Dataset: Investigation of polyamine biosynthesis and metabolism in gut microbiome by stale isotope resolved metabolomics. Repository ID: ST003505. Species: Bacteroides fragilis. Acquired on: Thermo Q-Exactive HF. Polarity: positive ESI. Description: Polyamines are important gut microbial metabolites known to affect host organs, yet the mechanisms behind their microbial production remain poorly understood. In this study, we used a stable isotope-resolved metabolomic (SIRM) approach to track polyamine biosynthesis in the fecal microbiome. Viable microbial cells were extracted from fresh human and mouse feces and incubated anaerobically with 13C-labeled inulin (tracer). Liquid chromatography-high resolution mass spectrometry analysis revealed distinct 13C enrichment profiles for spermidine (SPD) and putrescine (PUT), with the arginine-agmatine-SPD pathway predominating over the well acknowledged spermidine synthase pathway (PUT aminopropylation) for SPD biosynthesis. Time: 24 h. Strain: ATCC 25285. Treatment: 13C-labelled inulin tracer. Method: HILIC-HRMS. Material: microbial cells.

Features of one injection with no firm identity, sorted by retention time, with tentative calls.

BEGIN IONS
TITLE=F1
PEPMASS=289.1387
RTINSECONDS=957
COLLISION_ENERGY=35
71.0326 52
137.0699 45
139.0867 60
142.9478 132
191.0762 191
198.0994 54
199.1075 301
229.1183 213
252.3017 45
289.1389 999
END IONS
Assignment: Losses from the precursor: C2H4O2 to 229.1183. Fragments with one fitting formula: 139.0867 C7H11N2O+.

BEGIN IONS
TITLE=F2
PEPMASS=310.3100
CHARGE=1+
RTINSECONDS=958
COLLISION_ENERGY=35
69.0704 270 C5H9+
83.0861 210 C6H11+
84.0813 230 C5H10N+
95.0859 243 C7H11+
111.1170 283 C8H15+
114.0914 191 C6H12NO+
164.9300 534
212.0950 999
275.2731 198 C20H35+
310.3096 419 precursor
END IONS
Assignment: The ion is C20H40NO+. (p = 0.93)

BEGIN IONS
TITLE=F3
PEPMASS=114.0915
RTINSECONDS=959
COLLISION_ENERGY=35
68.0502 482 C4H6N+
69.0705 45 C5H9+
70.0658 81 C4H8N+
72.0814 33 C4H10N+
79.0547 61 C6H7+
82.0657 48 C5H8N+
86.0604 38 C4H8NO+
96.0812 97 C6H10N+
97.0764 50
114.0916 999 precursor
END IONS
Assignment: The ion is C6H12NO+. (p = 1.00) The spectrum may be mixed.
Possible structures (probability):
Aminocaproic acid, NCCCCCC(=O)O as [M+H-H2O]+ (28%)
Caprolactam, OC1=NCCCCC1 as [M+H]+ (17%)
Leucine, CC(C)CC(N)C(=O)O as [M+H-H2O]+ (3%)
other (52%)

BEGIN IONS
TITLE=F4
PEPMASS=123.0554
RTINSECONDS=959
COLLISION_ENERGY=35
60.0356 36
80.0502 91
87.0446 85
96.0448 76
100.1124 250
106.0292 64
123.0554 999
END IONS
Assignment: The ion is C6H7N2O+.

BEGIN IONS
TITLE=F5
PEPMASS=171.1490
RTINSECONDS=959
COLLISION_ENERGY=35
72.0450 188 C3H6NO+
83.0859 60 C6H11+
89.0714 297 C3H9N2O+
125.1074 999 C7H13N2+
126.0918 30
126.1109 30
142.0863 33
154.0865 40
171.1491 530 precursor
END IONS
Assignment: Likely formula C9H18N2O ([M+H]+, ion C9H19N2O+). (p = 0.80) The spectrum may be mixed.

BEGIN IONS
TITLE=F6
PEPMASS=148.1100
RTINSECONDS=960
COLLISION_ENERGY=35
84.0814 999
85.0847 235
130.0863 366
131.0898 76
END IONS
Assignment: Fragments with one fitting formula: 84.0814 C5H10N+. The spectrum may be mixed.

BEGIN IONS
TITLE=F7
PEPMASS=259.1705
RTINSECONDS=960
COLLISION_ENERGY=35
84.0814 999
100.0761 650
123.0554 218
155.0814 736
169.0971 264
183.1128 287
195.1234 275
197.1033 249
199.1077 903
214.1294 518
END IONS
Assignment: Fragments with one fitting formula: 84.0814 C5H10N+.

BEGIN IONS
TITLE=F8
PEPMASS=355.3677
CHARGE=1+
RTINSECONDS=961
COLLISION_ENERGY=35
57.0706 379 C4H9+
69.0706 322 C5H9+
83.0861 794 C6H11+
85.1019 315 C6H13+
97.0657 291 C6H9O+
97.1015 933 C7H13+
174.0354 292
303.3052 362
321.3148 381
338.3422 999 C22H44NO+
END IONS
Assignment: Likely formula C22H43NO ([M+NH4]+, ion C22H47N2O+). (p = 0.78)

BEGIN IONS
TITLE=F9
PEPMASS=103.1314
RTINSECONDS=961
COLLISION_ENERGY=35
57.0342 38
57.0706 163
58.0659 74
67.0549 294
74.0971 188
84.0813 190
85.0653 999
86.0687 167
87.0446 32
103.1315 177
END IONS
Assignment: Best ion formula, uncertain: C6H16N+. The selected precursor is its M+1 isotope peak. The spectrum may be mixed.

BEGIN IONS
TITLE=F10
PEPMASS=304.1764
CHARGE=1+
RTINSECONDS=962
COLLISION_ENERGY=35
98.0604 81 C5H8NO+
120.0809 42 C8H10N+
175.0865 37
200.1069 41 C13H14NO+
217.1334 318 C13H17N2O+
244.1445 53 C14H18N3O+
245.1283 999 C14H17N2O2+
246.1320 53
287.1500 116 C15H19N4O2+
304.1765 678 precursor
END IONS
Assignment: [M+H]+ of C15H21N5O2; probably N=C(N)NCCCC1NC(=O)C(Cc2ccccc2)NC1=O or a near isomer. Likely class: Carboxylic acids and derivatives. (p = 0.76).
Possible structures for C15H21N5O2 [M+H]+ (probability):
N=C(N)NCCCC1NC(=O)C(Cc2ccccc2)NC1=O (76%)
other (24%)

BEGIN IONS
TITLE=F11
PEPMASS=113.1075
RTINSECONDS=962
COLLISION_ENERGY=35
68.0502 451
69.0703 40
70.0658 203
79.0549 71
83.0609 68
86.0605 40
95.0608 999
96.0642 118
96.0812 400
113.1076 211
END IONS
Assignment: Likely formula C6H12N2 ([M+H]+, ion C6H13N2+).

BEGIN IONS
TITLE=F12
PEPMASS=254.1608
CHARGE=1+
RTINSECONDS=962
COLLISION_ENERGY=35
123.0555 607 C6H7N2O+
167.1179 81 C9H15N2O+
194.1288 210 C10H16N3O+
195.1128 999 C10H15N2O2+
237.1344 71 C11H17N4O2+
254.1610 864 precursor
END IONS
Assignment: Tentatively Verpacamide A, NC(N)=NCCCC1NC(=O)C2CCCN2C1=O or a related isomer (C11H19N5O2, [M+H]+). (p = 0.56).
Possible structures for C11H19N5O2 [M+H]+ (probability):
Verpacamide A, NC(N)=NCCCC1NC(=O)C2CCCN2C1=O (56%)
other (44%)

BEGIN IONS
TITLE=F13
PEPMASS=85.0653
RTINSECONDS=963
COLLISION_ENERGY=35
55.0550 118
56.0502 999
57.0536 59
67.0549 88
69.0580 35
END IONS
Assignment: Fragments with one fitting formula: 67.0549 C5H7+, 56.0502 C3H6N+. The spectrum may be mixed.

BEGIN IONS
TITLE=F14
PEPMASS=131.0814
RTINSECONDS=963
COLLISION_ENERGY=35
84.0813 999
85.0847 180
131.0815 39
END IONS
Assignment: Likely formula C5H10N2O2 ([M+H]+, ion C5H11N2O2+). The spectrum may be mixed.

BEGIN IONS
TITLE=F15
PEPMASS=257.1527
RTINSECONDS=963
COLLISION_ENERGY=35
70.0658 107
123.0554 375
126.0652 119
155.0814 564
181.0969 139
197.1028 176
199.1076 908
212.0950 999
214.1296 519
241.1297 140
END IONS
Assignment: Losses from the precursor: C2H7N to 212.0950. Fragments with one fitting formula: 70.0658 C4H8N+.
